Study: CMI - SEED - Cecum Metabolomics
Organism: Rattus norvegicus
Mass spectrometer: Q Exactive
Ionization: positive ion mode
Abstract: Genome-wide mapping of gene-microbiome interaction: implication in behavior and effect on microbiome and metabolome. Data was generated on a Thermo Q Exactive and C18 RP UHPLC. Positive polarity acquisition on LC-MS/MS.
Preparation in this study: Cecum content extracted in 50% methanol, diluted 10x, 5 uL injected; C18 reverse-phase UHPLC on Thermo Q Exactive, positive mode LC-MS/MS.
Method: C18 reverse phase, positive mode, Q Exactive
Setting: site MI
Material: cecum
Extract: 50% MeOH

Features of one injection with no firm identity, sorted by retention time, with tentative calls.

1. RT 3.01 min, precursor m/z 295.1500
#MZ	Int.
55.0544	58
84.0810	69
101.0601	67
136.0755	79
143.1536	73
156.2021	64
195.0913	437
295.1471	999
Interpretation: Fragments with one fitting formula: 101.0601 C5H9O2+, 84.0810 C5H10N+, 55.0544 C4H7+. Formula: undetermined. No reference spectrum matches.

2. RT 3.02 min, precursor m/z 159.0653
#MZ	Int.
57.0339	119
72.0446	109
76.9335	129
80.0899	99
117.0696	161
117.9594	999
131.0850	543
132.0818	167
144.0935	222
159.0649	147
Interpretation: Likely inorganic or metal-containing ion. A better scan would help confirm this. (p = 0.78)

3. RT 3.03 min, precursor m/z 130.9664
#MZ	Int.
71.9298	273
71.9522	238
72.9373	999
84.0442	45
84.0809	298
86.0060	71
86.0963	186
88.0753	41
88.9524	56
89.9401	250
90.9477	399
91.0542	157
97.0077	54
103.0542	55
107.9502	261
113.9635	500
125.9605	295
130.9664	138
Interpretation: Likely inorganic or metal-containing ion. (p = 0.80)

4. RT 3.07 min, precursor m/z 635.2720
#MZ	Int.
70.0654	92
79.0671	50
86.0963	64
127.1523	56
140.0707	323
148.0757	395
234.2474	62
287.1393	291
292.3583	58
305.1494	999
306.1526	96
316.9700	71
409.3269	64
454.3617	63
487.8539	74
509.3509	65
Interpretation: Fragments with one fitting formula: 140.0707 C7H10NO2+, 86.0963 C5H12N+, 70.0654 C4H8N+. Formula: undetermined. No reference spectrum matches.

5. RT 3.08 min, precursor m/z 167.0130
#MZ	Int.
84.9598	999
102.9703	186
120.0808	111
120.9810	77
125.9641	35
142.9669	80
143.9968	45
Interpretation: Reads as calcium adduct ion (CaC5H7N2O2+). (p = 0.86)

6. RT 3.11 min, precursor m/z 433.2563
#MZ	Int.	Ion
80.0499	19
86.0965	22
96.0040	16
176.8707	21
223.0685	22
412.9067	19
415.2462	381	C23H36NaO5+ (loss of H2O)
416.2501	28
433.2583	999	C23H38NaO6+ precursor
Interpretation: Tentatively ornoprostil, CCCCC(C)CC(O)C=CC1C(O)CC(=O)C1CC(=O)CCCCC(=O)OC (C23H38O6, [M+Na]+). (p = 0.53).
Candidates for C23H38O6 [M+Na]+, with the chance of each: ornoprostil, CCCCC(C)CC(O)C=CC1C(O)CC(=O)C1CC(=O)CCCCC(=O)OC (53%); something else (47%)

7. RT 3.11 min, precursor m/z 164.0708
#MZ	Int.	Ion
136.0757	999	C8H10NO+ (loss of CO)
137.0791	39
140.0707	35
164.0705	217	C9H10NO2+ precursor
Interpretation: Tentative composition C9H10NO2+. A better scan would help confirm this. (p = 0.80)

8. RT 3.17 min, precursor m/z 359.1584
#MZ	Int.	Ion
62.0418	38
84.0808	64	C5H10N+
86.0965	422	C5H12N+
120.0473	50
143.1307	50
199.1811	102
204.0631	395	C9H11NNaO3+
359.1572	999	C17H24N2NaO5+ precursor
Interpretation: Tentative composition C17H24N2NaO5+. A better scan would help confirm this. (p = 0.78)

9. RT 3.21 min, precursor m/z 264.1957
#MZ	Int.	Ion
55.0548	64	C4H7+
62.0408	61
70.0654	73	C4H8N+
83.0672	55
85.9206	60
87.0268	62
101.0598	83	C5H9O2+
115.9309	72
136.1653	63
164.1434	565	C11H18N+
247.0752	371
264.1959	999	C16H26NO2+ precursor
Interpretation: Tentative composition C16H26NO2+. A better scan would help confirm this. (p = 0.74)

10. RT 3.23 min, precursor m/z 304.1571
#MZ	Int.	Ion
93.0695	31
105.0050	30
108.0812	52
111.9282	31
112.0987	34
124.0757	83
130.9121	34
138.0911	70
145.1010	72	C11H13+
163.1113	64	C11H15O+
166.0864	235	C9H12NO2+
173.0978	33
180.1019	999	C10H14NO2+
191.1067	150	C12H15O2+
209.1168	183	C12H17O3+ (loss of C2H9NOS)
227.1270	59	C12H19O4+ (loss of C2H7NS)
245.1649	64
287.1355	40
Interpretation: Ion formula C14H26NO4S+; adduct and structure open. A better scan would help confirm this. (p = 0.91)

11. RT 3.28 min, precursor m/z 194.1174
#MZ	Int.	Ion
58.0656	191	C3H8N+
71.9521	34
135.0440	684	C8H7O2+ (loss of C3H9N)
136.0473	28
194.1175	999	C11H16NO2+ precursor
Interpretation: Tentatively (4-carboxyphenyl)methyl-trimethylazanium, C[N+](C)(C)Cc1ccc(C(=O)O)cc1 (C11H16NO2, [M]+). (p = 0.58).
Candidates for C11H16NO2 [M]+, with the chance of each: (4-carboxyphenyl)methyl-trimethylazanium, C[N+](C)(C)Cc1ccc(C(=O)O)cc1 (58%); (3-carboxyphenyl)methyl-trimethylazanium, C[N+](C)(C)Cc1cccc(C(=O)O)c1 (6%); something else (36%)

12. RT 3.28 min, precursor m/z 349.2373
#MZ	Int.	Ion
107.0856	70	C8H11+
109.1014	51	C8H13+
121.1010	52	C9H13+
133.1010	33	C10H13+
136.0620	32
145.1015	58	C11H13+
147.1171	92	C11H15+
157.1012	34	C12H13+
159.1172	34	C12H15+
161.1320	58	C12H17+
241.1947	72	C18H25+
283.2057	131	C20H27O+ (loss of CH6O3)
285.2203	65	C20H29O+ (loss of CH2O2 + H2O)
295.2050	116	C21H27O+ (loss of 3 H2O)
301.2164	83	C20H29O2+ (loss of CH4O2)
313.2162	91	C21H29O2+ (loss of 2 H2O)
331.2269	84	C21H31O3+ (loss of H2O)
349.2382	999	C21H33O4+ precursor
Interpretation: Tentatively Alfadolone, CC12CC(=O)C3C(CCC4CC(O)CCC43C)C1CCC2C(=O)CO (C21H32O4, [M+H]+). (p = 0.60).
Candidates for C21H32O4 [M+H]+, with the chance of each: Alfadolone, CC12CC(=O)C3C(CCC4CC(O)CCC43C)C1CCC2C(=O)CO (60%); CC(=O)C1(O)CCC2C3CCC4CC(O)CCC4(C)C3C(=O)CC21C (7%); CC12CCCCC1CCC1C2C2CC3(C(O)O2)C(C(=O)CO)CCC13 (5%); CC12CCC(O)CC1CCC1C2C(=O)CC2(C)C1CCC(=O)C2(C)O (4%); something else (24%)

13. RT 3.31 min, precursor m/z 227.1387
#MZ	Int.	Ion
62.9099	49
86.0603	43	C4H8NO+
86.0966	245	C5H12N+
97.0284	197	C5H5O2+
101.0595	55	C5H9O2+
101.9864	40
102.8799	42
114.0553	73	C5H8NO2+
126.0550	200	C6H8NO2+
129.0653	70	C5H9N2O2+ (loss of C6H10O)
157.0608	999	C6H9N2O3+ (loss of C5H10)
224.8259	46
227.1401	196	C11H19N2O3+ precursor
Interpretation: Tentatively pentobarbital, CCCC(C)C1(CC)C(=O)NC(=O)NC1=O (C11H18N2O3, [M+H]+). (p = 0.61).
Candidates for C11H18N2O3 [M+H]+, with the chance of each: pentobarbital, CCCC(C)C1(CC)C(=O)NC(=O)NC1=O (61%); Amobarbital, CCC1(CCC(C)C)C(=O)N=C(O)NC1=O (14%); 5-ethyl-5-pentan-3-yl-1,3-diazinane-2,4,6-trione, CCC(CC)C1(CC)C(=O)NC(=O)NC1=O (8%); something else (17%)

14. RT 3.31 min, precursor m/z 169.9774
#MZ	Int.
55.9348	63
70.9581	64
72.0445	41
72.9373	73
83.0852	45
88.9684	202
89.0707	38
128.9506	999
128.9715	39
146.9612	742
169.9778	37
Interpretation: Likely inorganic or metal-containing ion. (p = 0.80)

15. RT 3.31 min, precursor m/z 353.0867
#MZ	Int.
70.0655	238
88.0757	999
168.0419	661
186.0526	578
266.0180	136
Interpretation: Likely metal adduct ion. (p = 0.54)

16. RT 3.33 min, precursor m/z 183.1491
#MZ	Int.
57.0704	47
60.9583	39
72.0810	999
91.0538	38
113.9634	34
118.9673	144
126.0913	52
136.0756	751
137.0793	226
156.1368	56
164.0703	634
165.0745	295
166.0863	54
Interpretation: Ion formula C10H19N2O+; adduct and structure open. Much of the strong signal is not assigned to this ion.

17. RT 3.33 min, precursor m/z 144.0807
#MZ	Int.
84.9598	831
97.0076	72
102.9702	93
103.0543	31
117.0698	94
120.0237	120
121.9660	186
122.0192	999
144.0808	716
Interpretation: Ion formula C10H10N+; adduct and structure open. Possibly formed in the source. Much of the strong signal is not assigned to this ion.

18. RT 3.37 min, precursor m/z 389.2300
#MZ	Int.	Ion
371.2190	287	C21H32NaO4+ (loss of H2O)
372.2225	40
389.2297	999	C21H34NaO5+ precursor
Interpretation: Tentatively Arbaprostil, CCCCCC(C)(O)C=CC1C(O)CC(=O)C1CC=CCCCC(=O)O (C21H34O5, [M+Na]+). (p = 0.65).
Candidates for C21H34O5 [M+Na]+, with the chance of each: Arbaprostil, CCCCCC(C)(O)C=CC1C(O)CC(=O)C1CC=CCCCC(=O)O (65%); Prostaglandin E2 methyl ester, CCCCCC(O)C=CC1C(O)CC(=O)C1CC=CCCCC(=O)OC (4%); CCCCCC(O)C=CC1C(CCCCCCC(=O)O)=C(C=O)CC1O (3%); something else (28%)

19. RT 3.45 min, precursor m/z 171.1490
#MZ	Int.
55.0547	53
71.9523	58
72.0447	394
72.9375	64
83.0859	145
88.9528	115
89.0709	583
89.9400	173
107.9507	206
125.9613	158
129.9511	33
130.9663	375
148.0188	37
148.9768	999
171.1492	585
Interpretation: Tentative composition C9H19N2O+.

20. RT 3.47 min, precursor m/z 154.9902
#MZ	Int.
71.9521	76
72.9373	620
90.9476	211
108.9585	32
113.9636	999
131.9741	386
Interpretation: Likely inorganic or metal-containing ion. (p = 0.80)

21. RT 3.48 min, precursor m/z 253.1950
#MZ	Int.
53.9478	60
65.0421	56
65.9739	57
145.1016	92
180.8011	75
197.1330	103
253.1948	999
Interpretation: Tentative composition C19H25+. A better scan would help confirm this.

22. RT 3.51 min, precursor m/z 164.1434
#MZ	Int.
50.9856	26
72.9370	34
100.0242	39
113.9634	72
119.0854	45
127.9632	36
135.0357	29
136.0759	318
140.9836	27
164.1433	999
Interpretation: Ion formula C11H18N+; adduct and structure open. A better scan would help confirm this.

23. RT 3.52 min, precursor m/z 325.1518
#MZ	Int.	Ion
90.0839	69
146.0572	118	C7H9NNaO+
202.0840	999	C10H13NNaO2+
285.9523	75
325.1525	143	C17H22N2NaO3+ precursor
Interpretation: Likely formula C17H22N2O3 ([M+Na]+, ion C17H22N2NaO3+). (p = 0.77).
Candidates for C17H22N2O3 [M+Na]+, with the chance of each: trichostatin A, CC(C=CC(=O)NO)=CC(C)C(=O)c1ccc(N(C)C)cc1 (11%); something else (89%)

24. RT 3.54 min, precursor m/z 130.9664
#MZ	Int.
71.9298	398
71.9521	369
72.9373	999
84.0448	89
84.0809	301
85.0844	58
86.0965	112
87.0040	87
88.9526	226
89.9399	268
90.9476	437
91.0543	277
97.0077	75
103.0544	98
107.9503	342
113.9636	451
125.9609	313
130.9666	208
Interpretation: Likely inorganic or metal-containing ion. (p = 0.80)

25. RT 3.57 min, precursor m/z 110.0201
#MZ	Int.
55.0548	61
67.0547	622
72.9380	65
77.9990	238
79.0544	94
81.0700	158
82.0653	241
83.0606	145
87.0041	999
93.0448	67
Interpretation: Reads as magnesium adduct ion (MgC2H4N3O+). A better scan would help confirm this. (p = 0.90)
